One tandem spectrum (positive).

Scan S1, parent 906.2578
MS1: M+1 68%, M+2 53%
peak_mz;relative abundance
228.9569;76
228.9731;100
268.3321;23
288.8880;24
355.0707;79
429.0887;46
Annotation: Likely siloxane background ion. tR 1519 s. CE 23.

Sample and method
Species: Homo sapiens
Mass spectrometer: Thermo Orbitrap Exploris 240
Strain: HFF-hTERT fibroblasts
Material: cultured fibroblast cells
Treatment: mock infection
Time: 72 hours post infection
This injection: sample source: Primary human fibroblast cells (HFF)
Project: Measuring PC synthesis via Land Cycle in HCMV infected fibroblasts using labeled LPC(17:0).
